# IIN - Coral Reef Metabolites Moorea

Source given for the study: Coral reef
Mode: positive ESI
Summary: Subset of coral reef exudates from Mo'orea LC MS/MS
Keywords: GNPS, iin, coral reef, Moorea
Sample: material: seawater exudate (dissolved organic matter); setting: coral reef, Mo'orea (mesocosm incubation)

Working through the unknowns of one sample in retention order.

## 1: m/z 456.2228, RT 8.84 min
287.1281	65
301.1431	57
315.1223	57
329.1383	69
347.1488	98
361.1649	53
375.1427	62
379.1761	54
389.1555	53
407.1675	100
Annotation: Unassigned.

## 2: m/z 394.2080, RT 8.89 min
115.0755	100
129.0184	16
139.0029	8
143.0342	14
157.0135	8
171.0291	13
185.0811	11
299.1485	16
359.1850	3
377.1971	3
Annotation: By mass alone: 157.0135 C6H5O5+, 115.0755 C6H11O2+.

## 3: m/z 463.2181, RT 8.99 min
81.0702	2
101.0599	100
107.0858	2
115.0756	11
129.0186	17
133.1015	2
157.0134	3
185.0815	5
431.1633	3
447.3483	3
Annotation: By mass alone: 129.0186 C5H5O4+, 115.0756 C6H11O2+, 101.0599 C5H9O2+.

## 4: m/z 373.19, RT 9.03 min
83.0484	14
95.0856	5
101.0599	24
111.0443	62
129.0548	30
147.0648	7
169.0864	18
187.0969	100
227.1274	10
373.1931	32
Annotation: The ion at 187.0969 would be the monomer if this is a proton-bound dimer. By mass alone: 129.0548 C6H9O3+, 111.0443 C6H7O2+, 101.0599 C5H9O2+.

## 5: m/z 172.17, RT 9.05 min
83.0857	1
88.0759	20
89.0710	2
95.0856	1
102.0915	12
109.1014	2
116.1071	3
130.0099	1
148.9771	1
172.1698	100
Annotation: By mass alone: 116.1071 C6H14NO+, 102.0915 C5H12NO+, 88.0759 C4H10NO+.

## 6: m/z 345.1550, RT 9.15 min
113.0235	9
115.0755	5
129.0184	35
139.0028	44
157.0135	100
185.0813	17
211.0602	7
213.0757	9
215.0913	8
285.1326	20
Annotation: By mass alone: 157.0135 C6H5O5+, 115.0755 C6H11O2+, 113.0235 C5H5O3+.

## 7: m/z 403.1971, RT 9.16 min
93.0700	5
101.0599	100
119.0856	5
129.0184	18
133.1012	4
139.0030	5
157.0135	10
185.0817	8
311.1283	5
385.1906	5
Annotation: By mass alone: 157.0135 C6H5O5+, 119.0856 C9H11+, 101.0599 C5H9O2+.

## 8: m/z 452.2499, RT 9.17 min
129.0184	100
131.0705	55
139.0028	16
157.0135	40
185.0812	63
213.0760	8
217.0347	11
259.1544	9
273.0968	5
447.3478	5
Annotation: By mass alone: 157.0135 C6H5O5+, 131.0705 C6H11O3+.

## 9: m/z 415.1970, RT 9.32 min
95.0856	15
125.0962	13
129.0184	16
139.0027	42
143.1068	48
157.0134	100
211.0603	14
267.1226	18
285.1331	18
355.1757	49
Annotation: By mass alone: 143.1068 C8H15O2+, 125.0962 C8H13O+, 95.0856 C7H11+.

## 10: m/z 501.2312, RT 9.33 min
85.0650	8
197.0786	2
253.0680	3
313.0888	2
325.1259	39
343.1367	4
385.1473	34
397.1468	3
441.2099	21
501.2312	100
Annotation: By mass alone: 85.0650 C5H9O+.

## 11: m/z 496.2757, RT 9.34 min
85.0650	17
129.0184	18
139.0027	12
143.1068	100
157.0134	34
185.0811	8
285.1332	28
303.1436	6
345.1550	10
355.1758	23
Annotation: By mass alone: 143.1068 C8H15O2+, 85.0650 C5H9O+.

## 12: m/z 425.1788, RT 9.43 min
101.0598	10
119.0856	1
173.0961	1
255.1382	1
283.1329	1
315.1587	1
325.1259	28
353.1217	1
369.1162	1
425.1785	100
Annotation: By mass alone: 101.0598 C5H9O2+.

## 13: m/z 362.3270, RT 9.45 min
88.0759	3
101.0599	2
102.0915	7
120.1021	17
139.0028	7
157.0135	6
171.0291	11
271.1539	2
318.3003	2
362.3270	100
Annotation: By mass alone: 157.0135 C6H5O5+, 120.1021 C5H14NO2+, 102.0915 C5H12NO+, 101.0599 C5H9O2+, 88.0759 C4H10NO+.

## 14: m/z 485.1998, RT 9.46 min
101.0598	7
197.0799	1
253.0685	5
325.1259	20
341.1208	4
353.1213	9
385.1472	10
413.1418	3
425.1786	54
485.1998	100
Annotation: By mass alone: 101.0598 C5H9O2+.

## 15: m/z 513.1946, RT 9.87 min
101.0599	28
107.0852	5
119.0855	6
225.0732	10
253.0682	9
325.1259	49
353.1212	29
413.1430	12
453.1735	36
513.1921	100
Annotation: By mass alone: 119.0855 C9H11+, 107.0852 C8H11+, 101.0599 C5H9O2+.

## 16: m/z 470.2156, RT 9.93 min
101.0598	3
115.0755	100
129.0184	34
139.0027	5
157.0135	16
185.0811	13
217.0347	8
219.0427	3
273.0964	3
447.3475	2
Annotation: By mass alone: 157.0135 C6H5O5+, 115.0755 C6H11O2+.

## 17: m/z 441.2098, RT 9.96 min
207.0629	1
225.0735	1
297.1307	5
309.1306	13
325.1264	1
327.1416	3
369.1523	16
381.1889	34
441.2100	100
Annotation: No confident match or formula.

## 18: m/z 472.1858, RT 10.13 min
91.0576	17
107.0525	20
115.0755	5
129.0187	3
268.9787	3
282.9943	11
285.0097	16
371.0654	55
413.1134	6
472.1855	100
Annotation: By mass alone: 115.0755 C6H11O2+.

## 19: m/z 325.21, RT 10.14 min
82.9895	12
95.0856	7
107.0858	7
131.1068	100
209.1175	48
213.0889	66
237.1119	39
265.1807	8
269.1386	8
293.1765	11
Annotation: By mass alone: 131.1068 C7H15O2+, 107.0858 C8H11+, 95.0856 C7H11+.

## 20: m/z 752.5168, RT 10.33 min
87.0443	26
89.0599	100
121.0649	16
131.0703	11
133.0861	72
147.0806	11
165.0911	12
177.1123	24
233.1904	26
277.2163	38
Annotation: By mass alone: 133.0861 C6H13O3+, 121.0649 C8H9O+, 89.0599 C4H9O2+, 87.0443 C4H7O2+.

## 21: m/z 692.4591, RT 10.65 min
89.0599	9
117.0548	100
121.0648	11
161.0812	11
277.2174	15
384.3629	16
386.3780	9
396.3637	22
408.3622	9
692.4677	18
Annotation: By mass alone: 161.0812 C7H13O4+, 121.0648 C8H9O+, 117.0548 C5H9O3+, 89.0599 C4H9O2+.

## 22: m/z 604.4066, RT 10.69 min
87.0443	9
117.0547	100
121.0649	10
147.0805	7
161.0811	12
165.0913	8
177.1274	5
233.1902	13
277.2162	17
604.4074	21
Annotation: By mass alone: 121.0649 C8H9O+, 117.0547 C5H9O3+, 87.0443 C4H7O2+.

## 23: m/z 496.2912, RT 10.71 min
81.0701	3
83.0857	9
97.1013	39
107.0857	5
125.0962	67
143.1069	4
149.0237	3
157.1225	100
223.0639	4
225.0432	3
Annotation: By mass alone: 157.1225 C9H17O2+, 125.0962 C8H13O+, 107.0857 C8H11+, 97.1013 C7H13+, 83.0857 C6H11+.

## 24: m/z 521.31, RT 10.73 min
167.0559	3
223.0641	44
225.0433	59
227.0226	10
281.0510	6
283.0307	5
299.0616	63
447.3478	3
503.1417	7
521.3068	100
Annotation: Likely siloxane background ion.

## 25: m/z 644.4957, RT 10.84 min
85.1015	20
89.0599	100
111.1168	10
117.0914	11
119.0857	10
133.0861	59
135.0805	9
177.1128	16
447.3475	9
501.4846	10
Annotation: By mass alone: 135.0805 C9H11O+, 133.0861 C6H13O3+, 119.0857 C9H11+, 117.0914 C6H13O2+, 111.1168 C8H15+, 89.0599 C4H9O2+, 85.1015 C6H13+.

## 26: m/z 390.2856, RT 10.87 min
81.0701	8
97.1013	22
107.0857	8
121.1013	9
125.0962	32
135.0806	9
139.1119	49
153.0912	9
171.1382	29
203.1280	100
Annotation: By mass alone: 171.1382 C10H19O2+, 139.1119 C9H15O+, 135.0806 C9H11O+, 125.0962 C8H13O+, 121.1013 C9H13+, 107.0857 C8H11+, 97.1013 C7H13+, 81.0701 C6H9+.

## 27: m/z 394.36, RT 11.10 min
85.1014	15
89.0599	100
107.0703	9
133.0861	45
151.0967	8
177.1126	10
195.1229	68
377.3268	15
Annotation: By mass alone: 133.0861 C6H13O3+, 107.0703 C4H11O3+, 89.0599 C4H9O2+, 85.1014 C6H13+.

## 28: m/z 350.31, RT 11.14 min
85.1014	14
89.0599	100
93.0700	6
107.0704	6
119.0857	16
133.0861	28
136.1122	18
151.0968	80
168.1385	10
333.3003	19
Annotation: By mass alone: 136.1122 C9H14N+, 133.0861 C6H13O3+, 119.0857 C9H11+, 107.0704 C4H11O3+, 93.0700 C7H9+, 89.0599 C4H9O2+, 85.1014 C6H13+.

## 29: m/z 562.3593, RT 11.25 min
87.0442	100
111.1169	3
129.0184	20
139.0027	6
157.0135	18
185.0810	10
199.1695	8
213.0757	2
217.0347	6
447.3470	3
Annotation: By mass alone: 157.0135 C6H5O5+, 87.0442 C4H7O2+.

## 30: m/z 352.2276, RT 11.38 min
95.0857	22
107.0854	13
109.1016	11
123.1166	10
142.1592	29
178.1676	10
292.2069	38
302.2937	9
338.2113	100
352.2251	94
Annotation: By mass alone: 142.1592 C9H20N+, 123.1166 C9H15+, 109.1016 C8H13+, 107.0854 C8H11+, 95.0857 C7H11+.
